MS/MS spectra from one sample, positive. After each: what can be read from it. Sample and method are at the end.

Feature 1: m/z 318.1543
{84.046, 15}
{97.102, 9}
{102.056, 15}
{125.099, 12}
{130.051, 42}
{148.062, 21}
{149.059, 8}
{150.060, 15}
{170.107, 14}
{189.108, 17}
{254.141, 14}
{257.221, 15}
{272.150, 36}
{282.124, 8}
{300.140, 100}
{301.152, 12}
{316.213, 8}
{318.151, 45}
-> Ion formula probably C14H24NO7+. This scan alone may not settle the call. RT 2.7 min.

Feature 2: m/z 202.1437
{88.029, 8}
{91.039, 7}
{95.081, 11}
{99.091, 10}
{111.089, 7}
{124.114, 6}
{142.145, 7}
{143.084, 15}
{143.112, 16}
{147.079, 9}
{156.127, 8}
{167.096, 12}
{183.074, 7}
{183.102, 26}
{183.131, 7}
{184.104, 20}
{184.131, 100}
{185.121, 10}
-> Ion formula probably C10H20NO3+. RT 2.7 min.

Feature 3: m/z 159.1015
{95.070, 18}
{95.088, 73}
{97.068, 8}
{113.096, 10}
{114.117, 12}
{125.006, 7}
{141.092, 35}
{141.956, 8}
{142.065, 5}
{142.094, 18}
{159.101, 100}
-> Composition C8H15O3+; not identified further. This scan alone may not settle the call. RT 2.8 min.

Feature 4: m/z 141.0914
{81.073, 4}
{95.054, 7}
{95.085, 100} [C7H11+]
{96.087, 12}
{97.990, 7}
{113.078, 6}
{113.096, 7} [C7H13O+]
{123.076, 15}
-> Ion C8H13O2+, likely [M+H]+ of C8H12O2; structure open. This scan alone may not settle the call. (p = 0.92). RT 2.8 min.

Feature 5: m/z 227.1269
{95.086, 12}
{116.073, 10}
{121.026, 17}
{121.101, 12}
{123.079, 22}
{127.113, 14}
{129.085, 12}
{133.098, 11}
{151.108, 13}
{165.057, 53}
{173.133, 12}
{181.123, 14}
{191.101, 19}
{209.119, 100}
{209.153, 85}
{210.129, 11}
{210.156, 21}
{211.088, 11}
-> Losses from the precursor: CH2O2 to 181.123, C5H8O4 to 95.086. By mass alone: 95.086 C7H11+. RT 2.8 min.

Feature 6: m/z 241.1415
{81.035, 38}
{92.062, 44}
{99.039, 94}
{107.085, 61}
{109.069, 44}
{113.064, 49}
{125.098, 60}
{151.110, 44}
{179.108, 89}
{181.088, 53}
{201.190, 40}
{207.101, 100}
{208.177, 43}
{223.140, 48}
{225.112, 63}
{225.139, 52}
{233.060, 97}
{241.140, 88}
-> Ion formula probably C13H21O4+. This scan alone may not settle the call. RT 2.8 min.

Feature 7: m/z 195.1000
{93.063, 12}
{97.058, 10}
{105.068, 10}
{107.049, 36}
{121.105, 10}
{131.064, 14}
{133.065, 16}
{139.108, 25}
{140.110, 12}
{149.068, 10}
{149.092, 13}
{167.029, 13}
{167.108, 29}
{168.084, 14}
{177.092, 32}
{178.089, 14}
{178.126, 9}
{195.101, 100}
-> Ion formula probably C11H15O3+. RT 2.8 min.

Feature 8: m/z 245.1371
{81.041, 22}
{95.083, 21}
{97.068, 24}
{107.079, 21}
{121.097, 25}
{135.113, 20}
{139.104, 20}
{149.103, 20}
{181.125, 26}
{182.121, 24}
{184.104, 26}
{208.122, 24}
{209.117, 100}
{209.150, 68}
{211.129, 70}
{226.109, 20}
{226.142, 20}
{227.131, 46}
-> Losses from the precursor: 2 H2O to 209.117. RT 2.8 min.

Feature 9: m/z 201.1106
{109.072, 4}
{109.105, 16}
{127.105, 5}
{155.108, 24} [C9H15O2+]
{159.105, 5}
{165.096, 5}
{173.009, 4}
{173.053, 5}
{173.087, 11}
{173.117, 100} [C9H17O3+]
{174.127, 5}
{183.105, 14}
{184.132, 4}
{184.160, 4}
{185.167, 4}
{201.111, 10} [C10H17O4+ (precursor)]
-> Ion formula probably C10H17O4+. This scan alone may not settle the call. (p = 0.89). RT 2.8 min.

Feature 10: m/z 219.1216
{85.985, 4}
{109.102, 14} [C8H13+]
{113.068, 4}
{137.078, 5}
{155.106, 36} [C9H15O2+]
{159.087, 4}
{173.059, 6}
{173.115, 100} [C9H17O3+]
{174.117, 33}
{183.103, 17} [C10H15O3+]
{189.091, 4}
{201.112, 48} [C10H17O4+]
{202.118, 7}
-> Ion C10H19O5+, likely [M+H]+ of C10H18O5; structure open. This scan alone may not settle the call. (p = 0.76). RT 2.9 min.

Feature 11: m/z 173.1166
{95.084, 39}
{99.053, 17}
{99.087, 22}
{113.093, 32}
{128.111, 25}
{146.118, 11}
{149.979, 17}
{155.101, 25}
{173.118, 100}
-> Ion formula probably C9H17O3+. RT 2.9 min.

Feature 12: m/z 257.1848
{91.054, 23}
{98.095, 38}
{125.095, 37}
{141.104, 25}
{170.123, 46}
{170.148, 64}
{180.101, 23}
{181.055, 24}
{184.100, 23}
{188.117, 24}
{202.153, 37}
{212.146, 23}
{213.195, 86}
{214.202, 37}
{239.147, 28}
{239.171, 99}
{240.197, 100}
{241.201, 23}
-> Losses from the precursor: CO2 to 213.195. By mass alone: 98.095 C6H12N+. RT 2.9 min.

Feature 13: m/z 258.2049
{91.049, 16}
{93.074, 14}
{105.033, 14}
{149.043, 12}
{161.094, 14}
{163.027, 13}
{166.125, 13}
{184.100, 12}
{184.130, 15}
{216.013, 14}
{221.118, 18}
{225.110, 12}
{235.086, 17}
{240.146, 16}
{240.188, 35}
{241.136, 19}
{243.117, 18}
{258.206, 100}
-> Ion formula probably C14H28NO3+. This scan alone may not settle the call. Much of the strong signal is not assigned to this ion. RT 2.9 min.

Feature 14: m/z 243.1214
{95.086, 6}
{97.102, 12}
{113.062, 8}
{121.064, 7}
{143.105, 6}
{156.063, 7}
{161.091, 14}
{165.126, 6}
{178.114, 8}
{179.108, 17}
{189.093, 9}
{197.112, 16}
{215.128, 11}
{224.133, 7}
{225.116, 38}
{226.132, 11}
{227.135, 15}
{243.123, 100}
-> Ion formula probably C12H19O5+. This scan alone may not settle the call. RT 3.0 min.

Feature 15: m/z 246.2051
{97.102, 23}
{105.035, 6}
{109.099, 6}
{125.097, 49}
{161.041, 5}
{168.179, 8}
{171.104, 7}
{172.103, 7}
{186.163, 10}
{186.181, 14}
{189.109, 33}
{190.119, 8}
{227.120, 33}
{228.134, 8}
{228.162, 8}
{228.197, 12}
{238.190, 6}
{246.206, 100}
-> Ion formula probably C13H28NO3+. RT 3.0 min.

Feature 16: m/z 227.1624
{99.045, 27} [C5H7O2+]
{107.085, 13} [C8H11+]
{109.101, 6} [C8H13+]
{121.100, 7} [C9H13+]
{123.082, 25} [C8H11O+]
{125.095, 17} [C8H13O+]
{127.106, 20}
{149.056, 6}
{149.131, 6} [C11H17+]
{151.109, 22}
{189.110, 9}
{191.140, 19}
{197.016, 6}
{209.090, 6}
{209.153, 100} [C13H21O2+]
{210.119, 6}
{210.148, 15}
{227.161, 68}
-> Ion formula probably C13H23O3+. (p = 0.81). RT 3.0 min.

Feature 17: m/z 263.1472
{97.103, 14} [C7H13+]
{125.097, 14} [C8H13O+]
{171.101, 10} [C9H15O3+]
{189.112, 44} [C9H17O4+]
{227.126, 77} [C12H19O4+]
{227.162, 8}
{228.132, 13}
{245.137, 100} [C12H21O5+]
{246.142, 10}
-> Tentatively the lipid MG 9:1;O2 (C12H22O6, [M+H]+). (p = 0.51). RT 3.0 min.

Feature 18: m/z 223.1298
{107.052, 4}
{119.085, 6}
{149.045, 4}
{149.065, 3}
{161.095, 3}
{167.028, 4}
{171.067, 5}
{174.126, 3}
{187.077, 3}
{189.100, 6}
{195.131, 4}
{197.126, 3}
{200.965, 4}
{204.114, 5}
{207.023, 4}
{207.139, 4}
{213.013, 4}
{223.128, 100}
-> Not annotated. RT 3.0 min.

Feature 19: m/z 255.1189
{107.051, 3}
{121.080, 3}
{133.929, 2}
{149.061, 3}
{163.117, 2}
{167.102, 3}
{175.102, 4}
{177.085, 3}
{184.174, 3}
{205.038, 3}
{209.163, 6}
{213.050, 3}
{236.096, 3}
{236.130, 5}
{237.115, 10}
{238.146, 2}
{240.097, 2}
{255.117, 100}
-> No confident match or formula. RT 3.0 min.

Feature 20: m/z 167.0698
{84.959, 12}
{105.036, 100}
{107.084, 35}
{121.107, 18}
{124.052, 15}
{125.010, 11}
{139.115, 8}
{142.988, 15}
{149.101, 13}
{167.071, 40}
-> Composition C9H11O3+; not identified further. This scan alone may not settle the call. RT 3.0 min.

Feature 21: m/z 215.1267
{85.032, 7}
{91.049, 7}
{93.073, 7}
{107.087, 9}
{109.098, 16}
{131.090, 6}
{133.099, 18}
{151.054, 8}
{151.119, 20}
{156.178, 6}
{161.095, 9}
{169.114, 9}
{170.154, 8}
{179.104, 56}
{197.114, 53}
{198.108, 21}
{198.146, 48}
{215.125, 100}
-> Losses from the precursor: 3 H2O to 161.095. RT 3.0 min.

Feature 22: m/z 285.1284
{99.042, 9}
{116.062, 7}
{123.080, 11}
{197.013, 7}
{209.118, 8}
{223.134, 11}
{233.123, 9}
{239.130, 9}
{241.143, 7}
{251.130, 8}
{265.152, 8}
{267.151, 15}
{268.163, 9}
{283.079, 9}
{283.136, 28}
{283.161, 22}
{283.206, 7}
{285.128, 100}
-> Ion formula probably C12H22NaO6+. Another ion of the same compound would help confirm this. RT 3.0 min.

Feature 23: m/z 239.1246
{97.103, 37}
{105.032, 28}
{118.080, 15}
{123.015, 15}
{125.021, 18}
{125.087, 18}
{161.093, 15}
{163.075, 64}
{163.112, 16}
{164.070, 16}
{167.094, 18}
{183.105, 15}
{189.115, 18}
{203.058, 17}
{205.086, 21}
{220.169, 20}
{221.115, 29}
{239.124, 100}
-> Losses from the precursor: H2O to 221.115. By mass alone: 97.103 C7H13+. RT 3.1 min.

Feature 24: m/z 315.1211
{98.097, 5}
{100.074, 6}
{105.034, 23} [C7H5O+]
{106.039, 5}
{149.058, 100} [C9H9O2+]
{150.059, 9}
{169.086, 6} [C9H13O3+]
{238.183, 6}
{256.188, 8}
-> Ion C18H19O5+, likely [M+H]+ of C18H18O5; structure open. This scan alone may not settle the call. (p = 0.76). RT 3.1 min.
Chance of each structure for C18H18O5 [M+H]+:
- Diethylene glycol dibenzoate, O=C(OCCOCCOC(=O)c1ccccc1)c1ccccc1: 0.31
- other: 0.69

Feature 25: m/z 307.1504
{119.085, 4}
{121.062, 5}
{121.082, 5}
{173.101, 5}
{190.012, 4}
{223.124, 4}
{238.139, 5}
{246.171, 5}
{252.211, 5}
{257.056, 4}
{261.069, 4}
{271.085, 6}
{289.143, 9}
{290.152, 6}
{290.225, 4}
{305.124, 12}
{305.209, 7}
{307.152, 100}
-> Losses from the precursor: H2O to 289.143. RT 3.1 min.

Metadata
Species: Homo sapiens
MS platform: maXis
Sample metadata: treatment: decomposition of donor body outdoors; method: reverse phase C18, positive ESI, maXis II; extract: 80% methanol; clinical group: deceased; material: skin swab
Title: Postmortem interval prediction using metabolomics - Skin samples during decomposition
